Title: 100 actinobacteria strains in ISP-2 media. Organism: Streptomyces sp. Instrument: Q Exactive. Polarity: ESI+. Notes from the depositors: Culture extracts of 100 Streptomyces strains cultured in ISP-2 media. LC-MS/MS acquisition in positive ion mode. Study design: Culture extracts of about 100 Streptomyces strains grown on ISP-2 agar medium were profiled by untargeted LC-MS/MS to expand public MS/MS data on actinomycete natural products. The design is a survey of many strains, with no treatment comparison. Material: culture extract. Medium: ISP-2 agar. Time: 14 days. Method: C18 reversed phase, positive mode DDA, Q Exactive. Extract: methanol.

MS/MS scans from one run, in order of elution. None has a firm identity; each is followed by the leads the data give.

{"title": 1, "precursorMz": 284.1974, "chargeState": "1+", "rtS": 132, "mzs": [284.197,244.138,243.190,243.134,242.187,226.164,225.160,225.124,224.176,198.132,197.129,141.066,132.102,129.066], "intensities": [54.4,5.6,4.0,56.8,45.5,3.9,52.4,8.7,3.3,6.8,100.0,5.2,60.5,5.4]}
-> The ion is C14H26N3O3+. This scan alone may not settle the call.
Peak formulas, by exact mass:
  284.197 precursor
  242.187 C12H24N3O2+ (C2H2O lost)
  225.160 C12H21N2O2+ (C2H5NO lost)
  225.124 C11H17N2O3+ (C3H9N lost)
  197.129 C10H17N2O2+ (C4H9NO lost)
  141.066 C6H9N2O2+
  132.102 C6H14NO2+
  129.066 C5H9N2O2+
Ranked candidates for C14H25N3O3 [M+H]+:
  CC(=O)NCCCCC1NC(=O)C(CC(C)C)NC1=O (in silico): 11%
  none of these: 89%

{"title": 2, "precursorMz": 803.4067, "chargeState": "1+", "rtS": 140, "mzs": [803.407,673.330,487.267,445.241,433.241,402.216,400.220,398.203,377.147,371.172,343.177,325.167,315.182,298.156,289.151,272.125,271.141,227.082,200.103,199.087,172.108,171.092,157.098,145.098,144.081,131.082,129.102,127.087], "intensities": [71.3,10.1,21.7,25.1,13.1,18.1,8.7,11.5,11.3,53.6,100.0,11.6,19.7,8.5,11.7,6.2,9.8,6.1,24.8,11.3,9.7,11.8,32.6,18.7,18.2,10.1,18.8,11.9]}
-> By mass alone: 171.092 C11H11N2+, 144.081 C10H10N+, 129.102 C6H13N2O+, 127.087 C6H11N2O+. No confident formula. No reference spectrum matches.

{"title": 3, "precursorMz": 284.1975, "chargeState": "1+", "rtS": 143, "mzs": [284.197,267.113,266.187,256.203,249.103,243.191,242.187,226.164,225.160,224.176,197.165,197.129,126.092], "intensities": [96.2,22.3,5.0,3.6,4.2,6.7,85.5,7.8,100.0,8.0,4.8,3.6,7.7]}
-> Likely formula C14H25N3O3 ([M+H]+, ion C14H26N3O3+).
Peak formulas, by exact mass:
  284.197 precursor
  266.187 C14H24N3O2+ (H2O lost)
  242.187 C12H24N3O2+ (C2H2O lost)
  225.160 C12H21N2O2+ (C2H5NO lost)
  224.176 C12H22N3O+ (C2H4O2 lost)
  197.165 C11H21N2O+ (C3H5NO2 lost)
  126.092 C7H12NO+
Ranked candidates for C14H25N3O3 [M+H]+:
  CC(=O)NCCCCC1NC(=O)C(CC(C)C)NC1=O (in silico): 13%
  none of these: 87%

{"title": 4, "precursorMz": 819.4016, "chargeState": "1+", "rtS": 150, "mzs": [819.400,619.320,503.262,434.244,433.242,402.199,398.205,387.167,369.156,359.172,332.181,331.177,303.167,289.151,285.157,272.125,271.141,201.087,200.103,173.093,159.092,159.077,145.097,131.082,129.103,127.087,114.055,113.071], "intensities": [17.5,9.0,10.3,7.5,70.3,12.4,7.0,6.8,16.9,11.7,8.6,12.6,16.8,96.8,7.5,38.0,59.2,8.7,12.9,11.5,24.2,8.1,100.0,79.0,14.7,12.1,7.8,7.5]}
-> By mass alone: 159.092 C10H11N2+, 129.103 C6H13N2O+, 127.087 C6H11N2O+, 114.055 C5H8NO2+, 113.071 C5H9N2O+. Commonly read as 159.092 (tryptophan immonium), though other structures fit. No confident formula. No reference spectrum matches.

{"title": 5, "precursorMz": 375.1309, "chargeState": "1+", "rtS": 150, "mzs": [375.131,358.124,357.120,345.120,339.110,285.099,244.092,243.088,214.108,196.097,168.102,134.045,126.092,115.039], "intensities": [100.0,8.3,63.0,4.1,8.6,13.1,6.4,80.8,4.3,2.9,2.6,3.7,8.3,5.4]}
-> Tentative composition C17H19N4O6+.
Peak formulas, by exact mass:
  375.131 precursor
  357.120 C17H17N4O5+ (H2O lost)
  345.120 C16H17N4O5+ (CH2O lost)
  339.110 C17H15N4O4+ (2 H2O lost)
  285.099 C14H13N4O3+ (C3H6O3 lost)
  243.088 C12H11N4O2+
  134.045 C4H8NO4+
  126.092 C7H12NO+
  115.039 C5H7O3+
Ranked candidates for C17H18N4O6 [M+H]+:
  Vitamin B2 aldehyde, Cc1cc2nc3c(=O)[nH]c(=O)nc-3n(CC(O)C(O)C(O)C=O)c2cc1C: 33%
  Cc1cc2nc3c(=O)[nH]c(=O)nc-3n(CC3OC(O)C(O)C3O)c2cc1C: 13%
  none of these: 54%

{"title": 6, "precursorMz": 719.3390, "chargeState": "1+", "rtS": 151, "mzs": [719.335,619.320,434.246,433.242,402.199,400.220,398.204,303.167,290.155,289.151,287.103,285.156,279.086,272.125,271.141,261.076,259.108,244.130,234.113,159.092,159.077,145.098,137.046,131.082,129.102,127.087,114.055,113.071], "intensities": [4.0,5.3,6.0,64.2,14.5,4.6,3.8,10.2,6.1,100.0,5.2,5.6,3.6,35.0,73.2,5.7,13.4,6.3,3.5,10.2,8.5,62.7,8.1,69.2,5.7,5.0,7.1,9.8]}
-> By mass alone: 159.092 C10H11N2+, 129.102 C6H13N2O+, 114.055 C5H8NO2+, 113.071 C5H9N2O+. Formula candidates: C36H51N2O13+ (score 0.10, explains 100%). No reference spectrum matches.

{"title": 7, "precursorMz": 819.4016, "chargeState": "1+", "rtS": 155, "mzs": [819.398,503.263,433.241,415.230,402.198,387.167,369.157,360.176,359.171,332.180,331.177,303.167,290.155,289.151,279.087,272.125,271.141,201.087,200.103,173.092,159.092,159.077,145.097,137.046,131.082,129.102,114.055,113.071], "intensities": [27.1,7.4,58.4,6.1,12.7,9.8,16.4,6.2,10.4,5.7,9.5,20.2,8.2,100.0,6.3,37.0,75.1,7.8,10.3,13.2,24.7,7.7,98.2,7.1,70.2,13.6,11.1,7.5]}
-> By mass alone: 159.092 C10H11N2+, 159.077 C6H11N2O3+, 131.082 C5H11N2O2+, 129.102 C6H13N2O+, 114.055 C5H8NO2+, 113.071 C5H9N2O+. Commonly read as 159.092 (tryptophan immonium), though other structures fit. No confident formula. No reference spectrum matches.

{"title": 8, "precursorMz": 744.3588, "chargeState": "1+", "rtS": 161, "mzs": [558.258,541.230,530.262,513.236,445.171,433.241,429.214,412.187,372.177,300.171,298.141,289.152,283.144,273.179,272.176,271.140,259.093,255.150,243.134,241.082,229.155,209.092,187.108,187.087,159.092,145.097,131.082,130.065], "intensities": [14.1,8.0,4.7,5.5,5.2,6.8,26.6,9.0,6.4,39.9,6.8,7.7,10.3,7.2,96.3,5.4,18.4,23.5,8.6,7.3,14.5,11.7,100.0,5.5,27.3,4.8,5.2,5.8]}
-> By mass alone: 159.092 C10H11N2+, 130.065 C9H8N+. Commonly read as 159.092 (tryptophan immonium), though other structures fit. No confident formula. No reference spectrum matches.

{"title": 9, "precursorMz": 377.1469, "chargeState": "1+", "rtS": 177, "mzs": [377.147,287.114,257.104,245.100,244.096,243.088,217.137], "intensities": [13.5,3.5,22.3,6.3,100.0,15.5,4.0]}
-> [M+H]+ of C17H20N4O6; best candidate, uncertain: Riboflavin, Cc1cc2nc3c(=O)[nH]c(=O)nc-3n(CC(O)C(O)C(O)CO)c2cc1C. This scan alone may not settle the call.
Peak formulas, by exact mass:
  377.147 precursor
  257.104 C13H13N4O2+
  244.096 C14H14NO3+
  243.088 C12H11N4O2+
Ranked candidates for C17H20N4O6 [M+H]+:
  Riboflavin, Cc1cc2nc3c(=O)[nH]c(=O)nc-3n(CC(O)C(O)C(O)CO)c2cc1C: 62%
  none of these: 38%

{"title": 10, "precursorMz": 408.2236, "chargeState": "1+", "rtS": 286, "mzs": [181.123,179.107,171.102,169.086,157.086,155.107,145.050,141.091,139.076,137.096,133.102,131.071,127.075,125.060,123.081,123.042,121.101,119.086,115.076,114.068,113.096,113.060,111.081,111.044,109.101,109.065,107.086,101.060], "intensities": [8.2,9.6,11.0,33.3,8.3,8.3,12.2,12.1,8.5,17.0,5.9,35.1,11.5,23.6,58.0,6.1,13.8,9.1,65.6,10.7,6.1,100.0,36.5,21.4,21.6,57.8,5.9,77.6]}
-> Likely formula C18H30O9 ([M+NH4]+, ion C18H34NO9+).
Peak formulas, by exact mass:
  181.123 C11H17O2+
  179.107 C11H15O2+
  171.102 C9H15O3+
  169.086 C9H13O3+
  157.086 C8H13O3+
  155.107 C9H15O2+
  145.050 C6H9O4+
  141.091 C8H13O2+
  139.076 C8H11O2+
  137.096 C9H13O+
  133.102 C10H13+
  131.071 C6H11O3+
  127.075 C7H11O2+
  125.060 C7H9O2+
  123.081 C8H11O+
  121.101 C9H13+
  119.086 C9H11+
  115.076 C6H11O2+
  113.096 C7H13O+
  113.060 C6H9O2+
  111.081 C7H11O+
  111.044 C6H7O2+
  109.101 C8H13+
  109.065 C7H9O+
  107.086 C8H11+
  101.060 C5H9O2+

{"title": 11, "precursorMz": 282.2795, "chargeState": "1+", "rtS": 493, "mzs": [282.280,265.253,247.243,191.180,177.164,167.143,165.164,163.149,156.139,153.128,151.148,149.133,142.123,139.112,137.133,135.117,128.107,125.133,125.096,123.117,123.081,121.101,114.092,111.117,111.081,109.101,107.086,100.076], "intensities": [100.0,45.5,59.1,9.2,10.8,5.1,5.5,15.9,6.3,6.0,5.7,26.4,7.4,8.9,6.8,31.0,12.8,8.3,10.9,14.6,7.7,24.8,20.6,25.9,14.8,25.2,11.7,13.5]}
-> Tentatively the lipid FA 18:1 amide (C18H35NO, [M+H]+).
Peak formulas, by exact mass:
  282.280 precursor
  265.253 C18H33O+ (NH3 lost)
  247.243 C18H31+ (H2O + NH3 lost)
  167.143 C11H19O+
  165.164 C12H21+
  156.139 C9H18NO+
  153.128 C10H17O+
  151.148 C11H19+
  149.133 C11H17+
  142.123 C8H16NO+
  139.112 C9H15O+
  137.133 C10H17+
  135.117 C10H15+
  128.107 C7H14NO+
  125.133 C9H17+
  125.096 C8H13O+
  123.117 C9H15+
  123.081 C8H11O+
  121.101 C9H13+
  114.092 C6H12NO+
  111.117 C8H15+
  111.081 C7H11O+
  109.101 C8H13+
  107.086 C8H11+
  100.076 C5H10NO+

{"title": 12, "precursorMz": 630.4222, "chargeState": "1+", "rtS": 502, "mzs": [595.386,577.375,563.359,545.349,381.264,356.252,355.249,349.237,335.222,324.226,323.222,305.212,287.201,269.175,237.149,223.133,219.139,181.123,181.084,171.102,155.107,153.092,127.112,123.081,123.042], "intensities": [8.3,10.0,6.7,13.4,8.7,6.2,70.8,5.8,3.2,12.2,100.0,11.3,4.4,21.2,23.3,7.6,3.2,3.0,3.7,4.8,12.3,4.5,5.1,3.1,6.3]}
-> By mass alone: 155.107 C9H15O2+, 127.112 C8H15O+. No confident formula. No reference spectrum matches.

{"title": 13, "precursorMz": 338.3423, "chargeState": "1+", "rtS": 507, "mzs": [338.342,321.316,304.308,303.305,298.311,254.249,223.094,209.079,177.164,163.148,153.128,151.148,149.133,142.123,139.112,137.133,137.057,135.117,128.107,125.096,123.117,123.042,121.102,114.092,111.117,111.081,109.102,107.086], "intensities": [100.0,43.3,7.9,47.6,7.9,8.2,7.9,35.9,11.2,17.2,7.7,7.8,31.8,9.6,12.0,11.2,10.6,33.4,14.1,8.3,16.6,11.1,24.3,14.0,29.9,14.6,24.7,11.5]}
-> Tentatively the lipid FA 22:1 amide (C22H43NO, [M+H]+).
Peak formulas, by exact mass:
  338.342 precursor
  321.316 C22H41O+ (NH3 lost)
  303.305 C22H39+ (H2O + NH3 lost)
  298.311 C19H40NO+ (C3H4 lost)
  254.249 C16H32NO+ (C6H12 lost)
  177.164 C13H21+
  163.148 C12H19+
  153.128 C10H17O+
  151.148 C11H19+
  149.133 C11H17+
  142.123 C8H16NO+
  139.112 C9H15O+
  137.133 C10H17+
  135.117 C10H15+
  128.107 C7H14NO+
  125.096 C8H13O+
  123.117 C9H15+
  121.102 C9H13+
  114.092 C6H12NO+
  111.117 C8H15+
  111.081 C7H11O+
  109.102 C8H13+
  107.086 C8H11+

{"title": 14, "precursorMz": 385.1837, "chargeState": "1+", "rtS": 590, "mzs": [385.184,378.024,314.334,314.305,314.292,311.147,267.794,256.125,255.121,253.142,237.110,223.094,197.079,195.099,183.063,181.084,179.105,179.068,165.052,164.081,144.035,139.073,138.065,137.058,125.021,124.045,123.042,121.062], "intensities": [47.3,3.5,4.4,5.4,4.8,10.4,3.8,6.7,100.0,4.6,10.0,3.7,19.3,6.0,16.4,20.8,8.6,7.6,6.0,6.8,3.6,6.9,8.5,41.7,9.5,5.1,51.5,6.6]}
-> Tentative composition C17H30NaO8+.
Peak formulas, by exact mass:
  385.184 precursor
  311.147 C14H24NaO6+ (C3H6O2 lost)
  255.121 C11H20NaO5+
  253.142 C12H22NaO4+
  237.110 C11H18NaO4+
  197.079 C8H14NaO4+
  195.099 C9H16NaO3+
  183.063 C7H12NaO4+
  181.084 C8H14NaO3+
  179.105 C9H16NaO2+
  179.068 C8H12NaO3+
  165.052 C7H10NaO3+
  139.073 C6H12NaO2+
  137.058 C6H10NaO2+
  125.021 C4H6NaO3+
  123.042 C5H8NaO2+
  121.062 C6H10NaO+

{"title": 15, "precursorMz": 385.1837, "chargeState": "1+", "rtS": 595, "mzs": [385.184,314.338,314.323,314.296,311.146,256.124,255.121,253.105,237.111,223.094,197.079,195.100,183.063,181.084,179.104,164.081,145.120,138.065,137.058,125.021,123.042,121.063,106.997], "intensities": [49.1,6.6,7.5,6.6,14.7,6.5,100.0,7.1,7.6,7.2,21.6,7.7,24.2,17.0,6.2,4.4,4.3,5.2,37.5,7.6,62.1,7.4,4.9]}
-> Tentative composition C17H30NaO8+.
Peak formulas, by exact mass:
  385.184 precursor
  311.146 C14H24NaO6+ (C3H6O2 lost)
  255.121 C11H20NaO5+
  253.105 C11H18NaO5+
  237.111 C11H18NaO4+
  223.094 C10H16NaO4+
  197.079 C8H14NaO4+
  195.100 C9H16NaO3+
  183.063 C7H12NaO4+
  181.084 C8H14NaO3+
  179.104 C9H16NaO2+
  137.058 C6H10NaO2+
  125.021 C4H6NaO3+
  123.042 C5H8NaO2+
  121.063 C6H10NaO+
  106.997 C2H3O5+

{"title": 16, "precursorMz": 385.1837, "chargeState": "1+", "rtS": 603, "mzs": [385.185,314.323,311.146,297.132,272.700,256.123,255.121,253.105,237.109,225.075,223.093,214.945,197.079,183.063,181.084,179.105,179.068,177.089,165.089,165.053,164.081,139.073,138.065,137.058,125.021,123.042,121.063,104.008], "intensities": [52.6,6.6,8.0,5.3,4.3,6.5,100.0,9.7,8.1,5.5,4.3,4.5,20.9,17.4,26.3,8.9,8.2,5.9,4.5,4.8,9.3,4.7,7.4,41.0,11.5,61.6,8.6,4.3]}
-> Tentative composition C17H30NaO8+.
Peak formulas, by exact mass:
  385.185 precursor
  311.146 C14H24NaO6+ (C3H6O2 lost)
  255.121 C11H20NaO5+
  253.105 C11H18NaO5+
  237.109 C11H18NaO4+
  223.093 C10H16NaO4+
  197.079 C8H14NaO4+
  183.063 C7H12NaO4+
  181.084 C8H14NaO3+
  179.105 C9H16NaO2+
  179.068 C8H12NaO3+
  177.089 C9H14NaO2+
  165.089 C8H14NaO2+
  165.053 C7H10NaO3+
  139.073 C6H12NaO2+
  137.058 C6H10NaO2+
  125.021 C4H6NaO3+
  123.042 C5H8NaO2+
  121.063 C6H10NaO+

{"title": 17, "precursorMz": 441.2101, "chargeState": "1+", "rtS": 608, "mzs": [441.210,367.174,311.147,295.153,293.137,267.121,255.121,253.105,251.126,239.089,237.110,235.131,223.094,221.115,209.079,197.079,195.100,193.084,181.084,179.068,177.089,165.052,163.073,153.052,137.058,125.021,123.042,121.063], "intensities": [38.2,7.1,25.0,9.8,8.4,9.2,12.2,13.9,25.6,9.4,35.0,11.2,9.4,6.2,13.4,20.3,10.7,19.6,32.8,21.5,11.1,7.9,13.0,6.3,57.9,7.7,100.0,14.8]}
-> Likely formula C20H34O9 ([M+Na]+, ion C20H34NaO9+).
Peak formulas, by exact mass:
  441.210 precursor
  295.153 C14H24NaO5+
  293.137 C14H22NaO5+
  267.121 C12H20NaO5+
  255.121 C11H20NaO5+
  253.105 C11H18NaO5+
  251.126 C12H20NaO4+
  239.089 C10H16NaO5+
  237.110 C11H18NaO4+
  235.131 C12H20NaO3+
  223.094 C10H16NaO4+
  221.115 C11H18NaO3+
  209.079 C9H14NaO4+
  197.079 C8H14NaO4+
  195.100 C9H16NaO3+
  193.084 C9H14NaO3+
  181.084 C8H14NaO3+
  179.068 C8H12NaO3+
  177.089 C9H14NaO2+
  165.052 C7H10NaO3+
  163.073 C8H12NaO2+
  153.052 C6H10NaO3+
  137.058 C6H10NaO2+
  125.021 C4H6NaO3+
  123.042 C5H8NaO2+
  121.063 C6H10NaO+

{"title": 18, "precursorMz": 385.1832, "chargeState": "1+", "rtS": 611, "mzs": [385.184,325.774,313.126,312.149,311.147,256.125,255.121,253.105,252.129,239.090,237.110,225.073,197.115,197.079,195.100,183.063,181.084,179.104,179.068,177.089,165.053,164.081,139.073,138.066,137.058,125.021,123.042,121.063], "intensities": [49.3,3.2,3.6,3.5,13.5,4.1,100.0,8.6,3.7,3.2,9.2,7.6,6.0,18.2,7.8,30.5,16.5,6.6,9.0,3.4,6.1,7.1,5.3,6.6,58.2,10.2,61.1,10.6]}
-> Tentative composition C17H30NaO8+.
Peak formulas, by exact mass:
  385.184 precursor
  311.147 C14H24NaO6+ (C3H6O2 lost)
  255.121 C11H20NaO5+
  253.105 C11H18NaO5+
  237.110 C11H18NaO4+
  225.073 C9H14NaO5+
  197.115 C9H18NaO3+
  197.079 C8H14NaO4+
  195.100 C9H16NaO3+
  183.063 C7H12NaO4+
  181.084 C8H14NaO3+
  179.104 C9H16NaO2+
  179.068 C8H12NaO3+
  165.053 C7H10NaO3+
  139.073 C6H12NaO2+
  137.058 C6H10NaO2+
  125.021 C4H6NaO3+
  123.042 C5H8NaO2+
  121.063 C6H10NaO+

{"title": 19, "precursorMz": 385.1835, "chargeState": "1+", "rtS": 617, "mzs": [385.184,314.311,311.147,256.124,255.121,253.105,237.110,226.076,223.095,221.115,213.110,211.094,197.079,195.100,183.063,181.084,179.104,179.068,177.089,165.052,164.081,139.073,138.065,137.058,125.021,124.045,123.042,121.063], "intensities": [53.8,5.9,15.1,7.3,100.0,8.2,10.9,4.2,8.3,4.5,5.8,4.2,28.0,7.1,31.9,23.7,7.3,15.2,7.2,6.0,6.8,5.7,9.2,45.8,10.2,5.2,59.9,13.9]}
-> Tentative composition C17H30NaO8+.
Peak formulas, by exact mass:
  385.184 precursor
  311.147 C14H24NaO6+ (C3H6O2 lost)
  255.121 C11H20NaO5+
  253.105 C11H18NaO5+
  237.110 C11H18NaO4+
  223.095 C10H16NaO4+
  221.115 C11H18NaO3+
  213.110 C9H18NaO4+
  211.094 C9H16NaO4+
  197.079 C8H14NaO4+
  195.100 C9H16NaO3+
  183.063 C7H12NaO4+
  181.084 C8H14NaO3+
  179.104 C9H16NaO2+
  179.068 C8H12NaO3+
  177.089 C9H14NaO2+
  165.052 C7H10NaO3+
  139.073 C6H12NaO2+
  137.058 C6H10NaO2+
  125.021 C4H6NaO3+
  123.042 C5H8NaO2+
  121.063 C6H10NaO+
